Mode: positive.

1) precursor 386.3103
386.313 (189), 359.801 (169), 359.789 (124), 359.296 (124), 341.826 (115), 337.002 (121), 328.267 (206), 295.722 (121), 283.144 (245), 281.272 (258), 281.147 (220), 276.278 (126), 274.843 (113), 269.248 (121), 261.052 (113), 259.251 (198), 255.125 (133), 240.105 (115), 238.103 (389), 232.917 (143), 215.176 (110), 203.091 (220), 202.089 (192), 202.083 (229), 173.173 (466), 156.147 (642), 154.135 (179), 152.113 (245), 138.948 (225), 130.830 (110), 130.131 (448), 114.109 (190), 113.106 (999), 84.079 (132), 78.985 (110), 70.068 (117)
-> Reads as multiply charged ion. This ion alone may not settle the call. Confidence 0.90. The spectrum may be mixed. tR 679 s. Collision energy 15.

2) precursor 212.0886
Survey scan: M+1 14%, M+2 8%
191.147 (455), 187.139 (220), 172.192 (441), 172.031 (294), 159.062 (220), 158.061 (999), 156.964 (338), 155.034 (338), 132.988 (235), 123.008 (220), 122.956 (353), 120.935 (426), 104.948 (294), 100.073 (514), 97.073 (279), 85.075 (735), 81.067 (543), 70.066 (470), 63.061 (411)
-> No confident match or formula. tR 645 s. Collision energy 15.

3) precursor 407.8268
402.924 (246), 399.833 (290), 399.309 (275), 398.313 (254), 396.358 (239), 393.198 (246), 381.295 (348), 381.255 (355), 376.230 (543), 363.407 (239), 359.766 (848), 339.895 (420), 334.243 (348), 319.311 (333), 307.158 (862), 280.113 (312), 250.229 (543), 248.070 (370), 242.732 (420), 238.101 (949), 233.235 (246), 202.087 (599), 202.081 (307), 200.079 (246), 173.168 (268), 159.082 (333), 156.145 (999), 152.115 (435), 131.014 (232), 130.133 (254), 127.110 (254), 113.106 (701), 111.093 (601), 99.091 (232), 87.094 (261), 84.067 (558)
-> Unknown. The spectrum may be mixed. tR 666 s. Collision energy 15.

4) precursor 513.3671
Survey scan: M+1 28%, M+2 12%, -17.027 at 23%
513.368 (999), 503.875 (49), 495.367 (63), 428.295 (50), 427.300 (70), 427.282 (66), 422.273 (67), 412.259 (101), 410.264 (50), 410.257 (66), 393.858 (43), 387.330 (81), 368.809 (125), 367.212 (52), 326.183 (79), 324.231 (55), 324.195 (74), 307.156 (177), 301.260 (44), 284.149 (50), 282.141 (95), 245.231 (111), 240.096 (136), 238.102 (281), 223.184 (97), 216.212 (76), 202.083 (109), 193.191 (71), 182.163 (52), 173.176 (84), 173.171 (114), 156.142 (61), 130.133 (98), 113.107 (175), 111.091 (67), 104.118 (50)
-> Unknown. tR 677 s. Collision energy 15.

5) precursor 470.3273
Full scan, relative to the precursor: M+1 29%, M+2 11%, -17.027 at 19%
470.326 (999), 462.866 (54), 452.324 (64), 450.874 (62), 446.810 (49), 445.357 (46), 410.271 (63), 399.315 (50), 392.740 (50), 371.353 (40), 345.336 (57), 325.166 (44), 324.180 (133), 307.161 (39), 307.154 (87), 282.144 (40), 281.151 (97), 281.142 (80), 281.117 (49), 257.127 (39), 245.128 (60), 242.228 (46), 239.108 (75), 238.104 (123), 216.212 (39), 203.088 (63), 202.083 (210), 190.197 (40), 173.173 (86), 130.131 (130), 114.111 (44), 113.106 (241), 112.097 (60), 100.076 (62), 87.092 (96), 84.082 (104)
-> Unknown. tR 676 s. Collision energy 15.

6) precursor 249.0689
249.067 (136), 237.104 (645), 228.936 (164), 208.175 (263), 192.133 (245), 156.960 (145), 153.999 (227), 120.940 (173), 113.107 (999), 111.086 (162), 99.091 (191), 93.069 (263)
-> Unassigned. The spectrum may be mixed. tR 639 s. Collision energy 15.

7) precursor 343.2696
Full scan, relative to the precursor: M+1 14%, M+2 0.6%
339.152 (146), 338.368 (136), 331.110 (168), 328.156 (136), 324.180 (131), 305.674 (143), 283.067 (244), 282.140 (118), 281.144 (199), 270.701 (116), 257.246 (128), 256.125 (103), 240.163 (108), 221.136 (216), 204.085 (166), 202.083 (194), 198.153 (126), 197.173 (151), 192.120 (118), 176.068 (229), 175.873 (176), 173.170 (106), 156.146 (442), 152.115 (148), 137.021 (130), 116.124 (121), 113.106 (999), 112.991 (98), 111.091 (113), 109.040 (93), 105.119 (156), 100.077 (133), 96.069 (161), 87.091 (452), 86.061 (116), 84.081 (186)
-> Reads as multiply charged ion. This ion alone may not settle the call. Confidence 0.90. tR 666 s. Collision energy 15.

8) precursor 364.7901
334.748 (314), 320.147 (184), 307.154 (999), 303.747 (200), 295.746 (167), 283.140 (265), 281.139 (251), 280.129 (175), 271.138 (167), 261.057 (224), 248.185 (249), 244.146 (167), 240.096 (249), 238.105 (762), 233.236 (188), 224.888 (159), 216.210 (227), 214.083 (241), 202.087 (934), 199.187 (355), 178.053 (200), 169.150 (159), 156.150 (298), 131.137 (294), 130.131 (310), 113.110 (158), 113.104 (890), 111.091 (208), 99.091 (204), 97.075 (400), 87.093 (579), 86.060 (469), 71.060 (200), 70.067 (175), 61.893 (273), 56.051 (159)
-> Reads as multiply charged ion. This ion alone may not settle the call. Confidence 0.90. The spectrum may be mixed. tR 664 s. Collision energy 15.

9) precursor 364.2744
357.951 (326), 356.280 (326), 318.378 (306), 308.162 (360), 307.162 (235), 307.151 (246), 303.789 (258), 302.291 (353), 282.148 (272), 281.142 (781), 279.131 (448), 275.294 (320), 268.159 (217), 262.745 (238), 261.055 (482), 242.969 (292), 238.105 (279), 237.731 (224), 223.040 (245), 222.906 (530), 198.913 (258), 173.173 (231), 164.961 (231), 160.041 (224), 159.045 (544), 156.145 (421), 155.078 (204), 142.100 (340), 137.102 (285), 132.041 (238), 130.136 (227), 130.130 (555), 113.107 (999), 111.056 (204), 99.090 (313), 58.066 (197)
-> Unknown. The spectrum may be mixed. tR 644 s. Collision energy 15.

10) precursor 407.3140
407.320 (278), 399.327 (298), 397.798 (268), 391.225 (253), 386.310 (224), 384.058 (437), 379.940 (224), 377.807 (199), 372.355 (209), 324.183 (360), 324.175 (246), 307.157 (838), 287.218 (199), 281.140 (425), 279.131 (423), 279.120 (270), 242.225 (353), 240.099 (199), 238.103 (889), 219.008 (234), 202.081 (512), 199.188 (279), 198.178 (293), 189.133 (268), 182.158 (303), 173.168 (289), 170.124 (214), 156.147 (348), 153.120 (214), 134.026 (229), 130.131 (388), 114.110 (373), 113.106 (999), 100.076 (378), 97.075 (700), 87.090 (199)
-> Unknown. The spectrum may be mixed. tR 669 s. Collision energy 15.

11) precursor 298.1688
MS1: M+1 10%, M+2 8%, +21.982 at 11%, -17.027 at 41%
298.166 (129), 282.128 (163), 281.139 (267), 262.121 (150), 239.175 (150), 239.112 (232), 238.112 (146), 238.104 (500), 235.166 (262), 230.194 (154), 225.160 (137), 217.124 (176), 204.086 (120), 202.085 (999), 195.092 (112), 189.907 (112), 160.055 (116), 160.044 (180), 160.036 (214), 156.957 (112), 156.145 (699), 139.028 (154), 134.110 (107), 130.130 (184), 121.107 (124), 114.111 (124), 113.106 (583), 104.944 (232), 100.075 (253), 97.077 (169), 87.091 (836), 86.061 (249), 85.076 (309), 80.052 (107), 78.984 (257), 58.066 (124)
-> Unknown. tR 643 s. Collision energy 15.

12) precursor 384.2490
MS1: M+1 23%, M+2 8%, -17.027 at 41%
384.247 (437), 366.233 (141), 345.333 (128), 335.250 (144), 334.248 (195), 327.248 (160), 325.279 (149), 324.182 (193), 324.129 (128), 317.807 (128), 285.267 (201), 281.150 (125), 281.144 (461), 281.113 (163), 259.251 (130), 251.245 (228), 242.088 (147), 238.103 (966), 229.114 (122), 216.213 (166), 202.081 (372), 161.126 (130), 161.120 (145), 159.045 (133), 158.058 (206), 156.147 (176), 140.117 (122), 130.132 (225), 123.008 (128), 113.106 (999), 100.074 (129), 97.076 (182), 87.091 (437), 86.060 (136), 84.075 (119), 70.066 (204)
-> Not annotated. tR 663 s. Collision energy 15.

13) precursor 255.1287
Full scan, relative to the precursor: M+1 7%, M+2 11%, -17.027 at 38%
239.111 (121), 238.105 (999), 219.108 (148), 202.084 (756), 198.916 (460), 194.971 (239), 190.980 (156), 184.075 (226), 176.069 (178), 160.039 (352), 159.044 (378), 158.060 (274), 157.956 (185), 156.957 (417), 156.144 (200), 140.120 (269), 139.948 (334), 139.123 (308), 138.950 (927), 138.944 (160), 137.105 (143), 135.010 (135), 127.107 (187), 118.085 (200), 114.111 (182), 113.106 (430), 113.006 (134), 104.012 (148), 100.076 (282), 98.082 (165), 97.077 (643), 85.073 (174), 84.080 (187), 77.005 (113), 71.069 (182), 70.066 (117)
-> Neutral losses: 2 H2O to 219.108. tR 661 s. Collision energy 15.

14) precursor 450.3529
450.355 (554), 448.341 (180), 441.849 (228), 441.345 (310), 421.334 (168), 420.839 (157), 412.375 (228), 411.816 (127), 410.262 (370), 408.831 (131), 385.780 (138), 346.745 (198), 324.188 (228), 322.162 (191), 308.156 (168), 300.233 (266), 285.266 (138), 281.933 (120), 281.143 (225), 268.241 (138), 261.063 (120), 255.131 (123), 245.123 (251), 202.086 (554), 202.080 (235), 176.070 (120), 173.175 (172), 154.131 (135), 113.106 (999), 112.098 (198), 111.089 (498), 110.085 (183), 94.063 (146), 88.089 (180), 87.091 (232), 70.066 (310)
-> Unknown. The spectrum may be mixed. tR 679 s. Collision energy 15.

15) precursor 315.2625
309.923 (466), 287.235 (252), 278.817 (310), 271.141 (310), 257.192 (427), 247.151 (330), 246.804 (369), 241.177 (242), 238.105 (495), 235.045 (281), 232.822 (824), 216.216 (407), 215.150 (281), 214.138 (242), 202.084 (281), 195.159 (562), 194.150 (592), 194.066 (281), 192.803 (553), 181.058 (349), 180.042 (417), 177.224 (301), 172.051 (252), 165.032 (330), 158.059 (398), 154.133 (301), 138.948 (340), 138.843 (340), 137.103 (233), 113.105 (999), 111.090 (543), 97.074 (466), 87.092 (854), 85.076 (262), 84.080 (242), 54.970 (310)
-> Unknown. The spectrum may be mixed. tR 681 s. Collision energy 15.

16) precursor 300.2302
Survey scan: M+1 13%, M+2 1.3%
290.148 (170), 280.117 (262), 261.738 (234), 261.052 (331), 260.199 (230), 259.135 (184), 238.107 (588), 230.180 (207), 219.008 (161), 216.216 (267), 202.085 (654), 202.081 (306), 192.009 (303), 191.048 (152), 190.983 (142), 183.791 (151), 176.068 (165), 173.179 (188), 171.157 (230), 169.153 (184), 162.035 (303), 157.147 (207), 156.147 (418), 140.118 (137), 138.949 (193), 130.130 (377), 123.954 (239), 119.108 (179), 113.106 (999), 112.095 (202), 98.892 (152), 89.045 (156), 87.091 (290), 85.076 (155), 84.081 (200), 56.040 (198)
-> Reads as multiply charged ion. This ion alone may not settle the call. Confidence 0.90. tR 657 s. Collision energy 15.

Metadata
Mass spectrometer: Waters SYNAPT G2-S
